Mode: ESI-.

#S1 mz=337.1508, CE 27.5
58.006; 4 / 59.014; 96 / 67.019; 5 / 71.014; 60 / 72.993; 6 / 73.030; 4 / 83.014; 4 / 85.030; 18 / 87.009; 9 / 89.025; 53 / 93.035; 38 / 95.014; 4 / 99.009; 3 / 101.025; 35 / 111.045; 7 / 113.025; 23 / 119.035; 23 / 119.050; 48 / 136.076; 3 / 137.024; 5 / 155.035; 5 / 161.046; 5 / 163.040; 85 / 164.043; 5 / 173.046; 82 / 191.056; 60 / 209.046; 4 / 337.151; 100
Ion formula probably C14H25O9-.
Peak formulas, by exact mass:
59.014: C2H3O2-
67.019: C4H3O-
71.014: C3H3O2-
72.993: C2HO3-
73.030: C3H5O2-
83.014: C4H3O2-
85.030: C4H5O2-
87.009: C3H3O3-
89.025: C3H5O3-
93.035: C6H5O-
95.014: C5H3O2-
101.025: C4H5O3-
111.045: C6H7O2-
113.025: C5H5O3-
119.035: C4H7O4-
119.050: C8H7O-
137.024: C7H5O3-
155.035: C7H7O4- (C7H18O5 lost)
161.046: C6H9O5- (C8H16O4 lost)
163.040: C9H7O3- (C5H18O6 lost)
173.046: C7H9O5- (C7H16O4 lost)
191.056: C7H11O6- (C7H14O3 lost)
337.151: C14H25O9- (precursor)

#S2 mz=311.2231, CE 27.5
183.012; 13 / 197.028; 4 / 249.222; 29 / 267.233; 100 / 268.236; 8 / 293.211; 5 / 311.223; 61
Ion formula probably C18H31O4-. The call may need more than this one scan.
Peak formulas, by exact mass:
249.222: C17H29O- (CH2O3 lost)
267.233: C17H31O2- (CO2 lost)
311.223: C18H31O4- (precursor)

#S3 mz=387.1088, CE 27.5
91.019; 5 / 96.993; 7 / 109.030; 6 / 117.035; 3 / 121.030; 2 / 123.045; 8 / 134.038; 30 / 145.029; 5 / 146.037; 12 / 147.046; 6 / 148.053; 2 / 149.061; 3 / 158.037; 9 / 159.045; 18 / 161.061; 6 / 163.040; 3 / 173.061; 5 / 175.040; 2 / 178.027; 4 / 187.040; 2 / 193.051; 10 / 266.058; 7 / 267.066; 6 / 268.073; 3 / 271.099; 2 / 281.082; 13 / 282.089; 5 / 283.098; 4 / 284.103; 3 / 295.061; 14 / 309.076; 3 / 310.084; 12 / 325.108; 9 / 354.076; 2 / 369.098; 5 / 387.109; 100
Tentatively COc1cc(C2C(C(=O)O)C(c3ccc(O)c(OC)c3)C2C(=O)O)ccc1O or a related isomer (C20H20O8, [M-H]-).
Peak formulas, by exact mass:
96.993: C4HO3-
109.030: C6H5O2-
117.035: C8H5O-
121.030: C7H5O2-
123.045: C7H7O2-
134.038: C8H6O2-•
145.029: C9H5O2-
146.037: C9H6O2-•
147.046: C9H7O2-
149.061: C9H9O2-
158.037: C10H6O2-•
159.045: C10H7O2-
161.061: C10H9O2-
163.040: C9H7O3-
173.061: C11H9O2-
175.040: C10H7O3-
178.027: C9H6O4-•
187.040: C11H7O3-
193.051: C10H9O4- (C10H10O4 lost)
266.058: C16H10O4-•
267.066: C16H11O4- (C4H8O4 lost)
271.099: C16H15O4- (C4H4O4 lost)
281.082: C17H13O4- (C3H6O4 lost)
283.098: C17H15O4- (C3H4O4 lost)
295.061: C17H11O5- (C3H8O3 lost)
310.084: C18H14O5-•
325.108: C19H17O5- (CH2O3 lost)
369.098: C20H17O7- (H2O lost)
387.109: C20H19O8- (precursor)
Possible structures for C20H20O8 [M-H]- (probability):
COc1cc(C2C(C(=O)O)C(c3ccc(O)c(OC)c3)C2C(=O)O)ccc1O (22%)
COc1cc(C2C(C(=O)O)C(C(=O)O)C2c2ccc(O)c(OC)c2)ccc1O (18%)
other (60%)

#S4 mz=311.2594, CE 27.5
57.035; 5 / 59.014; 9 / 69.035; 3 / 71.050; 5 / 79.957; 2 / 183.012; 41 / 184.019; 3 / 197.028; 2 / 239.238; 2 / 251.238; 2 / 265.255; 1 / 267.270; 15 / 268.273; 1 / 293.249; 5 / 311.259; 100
Composition C19H35O3-; not identified further.

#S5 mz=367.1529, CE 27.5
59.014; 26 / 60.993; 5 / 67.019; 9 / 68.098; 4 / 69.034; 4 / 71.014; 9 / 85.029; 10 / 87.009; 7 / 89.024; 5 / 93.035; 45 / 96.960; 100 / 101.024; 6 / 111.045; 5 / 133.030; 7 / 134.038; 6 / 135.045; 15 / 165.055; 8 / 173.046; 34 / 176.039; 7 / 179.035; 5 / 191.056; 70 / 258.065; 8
Small ions: 173.046 C7H9O5-, 101.024 C4H5O3-, 93.035 C6H5O-, 87.009 C3H3O3-, 85.029 C4H5O2-, 71.014 C3H3O2-, 67.019 C4H3O-, 59.014 C2H3O2-. Often a marker: 93.035 (phenolate); isomers are possible. No formula scored well. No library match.

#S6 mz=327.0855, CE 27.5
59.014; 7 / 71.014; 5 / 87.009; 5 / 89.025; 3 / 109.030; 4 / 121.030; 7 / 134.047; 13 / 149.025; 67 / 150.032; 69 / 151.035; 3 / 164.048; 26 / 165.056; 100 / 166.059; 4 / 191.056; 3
Ranked ion formulas (unconfirmed): C11H20O9P- (score 0.79, explains 86%). Assuming C11H20O9P-: peaks explained: 165.056 C9H9O3-, 149.025 C8H5O3-, 121.030 C7H5O2-, 109.030 C6H5O2-, 87.009 C3H3O3-, 71.014 C3H3O2-, 59.014 C2H3O2-. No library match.

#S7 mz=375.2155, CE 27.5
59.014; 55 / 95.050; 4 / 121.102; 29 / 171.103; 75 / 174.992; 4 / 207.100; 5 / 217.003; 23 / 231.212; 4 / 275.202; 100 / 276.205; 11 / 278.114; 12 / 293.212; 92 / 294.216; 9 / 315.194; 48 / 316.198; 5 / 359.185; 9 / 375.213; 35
Mass differences fit C2H4O2 to 315.194. Small ions: 171.103 C9H15O3-, 121.102 C9H13-, 59.014 C2H3O2-. No formula scored well. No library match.

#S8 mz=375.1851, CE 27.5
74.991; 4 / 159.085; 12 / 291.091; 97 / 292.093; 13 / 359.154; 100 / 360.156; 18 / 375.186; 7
Ranked ion formulas (unconfirmed): C18H31O6S- (score 0.14, explains 76%). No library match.

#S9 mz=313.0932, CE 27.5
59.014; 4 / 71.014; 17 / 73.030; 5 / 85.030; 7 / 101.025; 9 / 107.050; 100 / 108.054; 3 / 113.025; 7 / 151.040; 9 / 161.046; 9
Tentatively O=C(O)Cc1ccc(OC2OC(CO)C(O)C(O)C2O)cc1 or a related isomer (C14H18O8, [M-H]-). Likely class: Organooxygen compounds.
Peak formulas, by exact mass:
59.014: C2H3O2-
71.014: C3H3O2-
73.030: C3H5O2-
85.030: C4H5O2-
101.025: C4H5O3-
107.050: C7H7O-
113.025: C5H5O3-
151.040: C8H7O3- (C6H10O5 lost)
161.046: C6H9O5- (C8H8O3 lost)
Possible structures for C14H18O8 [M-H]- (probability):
O=C(O)Cc1ccc(OC2OC(CO)C(O)C(O)C2O)cc1 (26%)
other (74%)

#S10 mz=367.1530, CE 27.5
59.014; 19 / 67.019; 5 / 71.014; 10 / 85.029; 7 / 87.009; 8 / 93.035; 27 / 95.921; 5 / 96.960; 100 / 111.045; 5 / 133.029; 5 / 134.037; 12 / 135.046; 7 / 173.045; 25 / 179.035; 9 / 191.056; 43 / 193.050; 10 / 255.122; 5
Small ions: 93.035 C6H5O-, 87.009 C3H3O3-, 85.029 C4H5O2-, 71.014 C3H3O2-, 67.019 C4H3O-, 59.014 C2H3O2-. Often a marker: 93.035 (phenolate); isomers are possible. No formula scored well. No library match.

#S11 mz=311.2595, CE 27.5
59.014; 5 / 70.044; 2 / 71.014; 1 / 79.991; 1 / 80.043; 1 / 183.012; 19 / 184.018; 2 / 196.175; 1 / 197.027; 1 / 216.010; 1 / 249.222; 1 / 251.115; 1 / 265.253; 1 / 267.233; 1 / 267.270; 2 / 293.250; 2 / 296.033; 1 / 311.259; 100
Composition C19H35O3-; not identified further.

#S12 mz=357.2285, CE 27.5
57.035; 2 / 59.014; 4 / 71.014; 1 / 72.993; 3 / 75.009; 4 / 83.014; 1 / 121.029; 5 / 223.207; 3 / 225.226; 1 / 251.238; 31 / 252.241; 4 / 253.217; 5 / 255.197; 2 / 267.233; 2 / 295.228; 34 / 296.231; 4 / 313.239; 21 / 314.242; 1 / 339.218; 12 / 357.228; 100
Tentatively the lipid FA 19:2;O4 (C19H34O6, [M-H]-).
Peak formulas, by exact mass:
57.035: C3H5O-
59.014: C2H3O2-
72.993: C2HO3-
75.009: C2H3O3-
83.014: C4H3O2-
121.029: C7H5O2-
223.207: C15H27O- (C4H6O5 lost)
251.238: C17H31O- (C2H2O5 lost)
253.217: C16H29O2- (C3H4O4 lost)
255.197: C15H27O3- (C4H6O3 lost)
267.233: C17H31O2- (C2H2O4 lost)
295.228: C18H31O3- (CH2O3 lost)
313.239: C18H33O4- (CO2 lost)
339.218: C19H31O5- (H2O lost)
357.228: C19H33O6- (precursor)

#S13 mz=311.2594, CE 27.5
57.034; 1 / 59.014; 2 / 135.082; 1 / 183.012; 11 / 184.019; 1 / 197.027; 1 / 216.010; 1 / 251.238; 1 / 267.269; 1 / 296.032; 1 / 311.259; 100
Mass differences fit C2H4O2 to 251.238. Small ions: 59.014 C2H3O2-, 57.034 C3H5O-. No formula scored well. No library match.

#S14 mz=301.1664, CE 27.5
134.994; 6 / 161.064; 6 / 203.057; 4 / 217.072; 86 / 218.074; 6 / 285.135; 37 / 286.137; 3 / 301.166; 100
Ranked ion formulas (unconfirmed): C15H25O6- (score 0.49, explains 57%). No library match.

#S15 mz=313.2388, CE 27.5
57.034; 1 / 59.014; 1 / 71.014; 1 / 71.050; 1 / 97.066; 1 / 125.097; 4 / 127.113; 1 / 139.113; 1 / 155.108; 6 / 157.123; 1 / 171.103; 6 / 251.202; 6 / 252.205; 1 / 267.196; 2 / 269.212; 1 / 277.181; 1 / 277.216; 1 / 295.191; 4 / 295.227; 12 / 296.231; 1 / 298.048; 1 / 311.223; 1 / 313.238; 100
Composition C18H33O4-; not identified further. Likely class: Fatty Acyls.
Peak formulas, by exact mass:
57.034: C3H5O-
59.014: C2H3O2-
71.014: C3H3O2-
71.050: C4H7O-
97.066: C6H9O-
125.097: C8H13O- (C10H20O3 lost)
127.113: C8H15O- (C10H18O3 lost)
139.113: C9H15O- (C9H18O3 lost)
155.108: C9H15O2- (C9H18O2 lost)
157.123: C9H17O2- (C9H16O2 lost)
171.103: C9H15O3- (C9H18O lost)
251.202: C16H27O2- (C2H6O2 lost)
267.196: C16H27O3- (C2H6O lost)
269.212: C16H29O3- (C2H4O lost)
313.238: C18H33O4- (precursor)

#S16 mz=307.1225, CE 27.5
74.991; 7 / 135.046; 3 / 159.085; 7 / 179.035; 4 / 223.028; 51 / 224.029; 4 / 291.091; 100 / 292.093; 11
Ranked ion formulas (unconfirmed): C13H23O6S- (score 0.74, explains 73%). If right, neutral C13H24O6S, [M-H]-. Assuming C13H23O6S-: fragments: 291.091 C12H19O6S-, 223.028 C7H11O6S-, 159.085 C8H15OS-, 74.991 C2H3OS-. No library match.

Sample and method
Study organism: Ilex latifolia
Instrument: Q Exactive
Title: Reference metabolome of Ilex latifolia, several tissues, redundant spectra removed
